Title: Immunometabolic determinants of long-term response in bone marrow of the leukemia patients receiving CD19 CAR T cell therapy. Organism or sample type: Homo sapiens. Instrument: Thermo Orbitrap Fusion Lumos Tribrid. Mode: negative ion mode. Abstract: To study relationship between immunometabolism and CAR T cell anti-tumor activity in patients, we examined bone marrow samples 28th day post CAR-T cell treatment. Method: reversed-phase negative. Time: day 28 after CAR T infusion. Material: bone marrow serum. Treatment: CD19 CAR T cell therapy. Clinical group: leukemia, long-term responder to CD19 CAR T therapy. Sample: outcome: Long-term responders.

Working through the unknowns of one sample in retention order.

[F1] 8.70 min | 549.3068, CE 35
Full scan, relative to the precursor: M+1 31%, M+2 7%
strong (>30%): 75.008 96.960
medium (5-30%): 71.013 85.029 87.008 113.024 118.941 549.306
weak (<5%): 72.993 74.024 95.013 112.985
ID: Tentative composition C30H45O9-. Another ion of the same compound would help confirm this.

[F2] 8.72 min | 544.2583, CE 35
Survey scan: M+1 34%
strong (>30%): 74.024 [C2H4NO2-] 96.960 [HO4S-] 464.301 544.258 [C26H42NO9S- (precursor)]
medium (5-30%): 112.985 116.928 402.300 [C25H40NO3-]
weak (<5%): 66.997 68.995 100.933 174.956 219.041 270.999 464.263 465.305 469.201
ID: Tentatively CC(CCC(=O)NCC(=O)O)C1CCC2C3C(O)CC4CC(OS(=O)(=O)O)CCC4(C)C3CC(O)C12C or a related isomer (C26H43NO9S, [M-H]-). Class: Steroids and steroid derivatives. Estimated probability 0.51.
Candidates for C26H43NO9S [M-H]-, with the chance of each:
- CC(CCC(=O)NCC(=O)O)C1CCC2C3C(O)CC4CC(OS(=O)(=O)O)CCC4(C)C3CC(O)C12C (0.13)
- CC(CCC(=O)NCC(=O)O)C1CCC2C3C(OS(=O)(=O)O)CC4CC(O)CCC4(C)C3CC(O)C12C (0.10)
- Cholane glycine derivative, CC(CCC(=O)NCC(=O)O)C1CCC2C3C(O)CC4CC(O)CCC4(C)C3CC(OS(=O)(=O)O)C12C (0.06)
- none of these (0.71)

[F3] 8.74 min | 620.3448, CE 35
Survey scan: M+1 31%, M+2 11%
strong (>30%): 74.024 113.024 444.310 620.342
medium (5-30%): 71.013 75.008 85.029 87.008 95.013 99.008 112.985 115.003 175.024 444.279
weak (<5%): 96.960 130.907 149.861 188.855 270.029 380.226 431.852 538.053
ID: Tentative formulas, best first: C33H50NO10- (78% of fragment height). The first would be C33H51NO10 as [M-H]-. Under C33H50NO10-: fragments: 444.310 C27H42NO4-, 444.279 C19H42NO10-, 175.024 C6H7O6-, 115.003 C4H3O4-, 113.024 C5H5O3-, 99.008 C4H3O3-, 95.013 C5H3O2-, 87.008 C3H3O3-, 85.029 C4H5O2-, 75.008 C2H3O3-, 74.024 C2H4NO2-, 71.013 C3H3O2-. Neutral losses: C6H8O6 to 444.310.
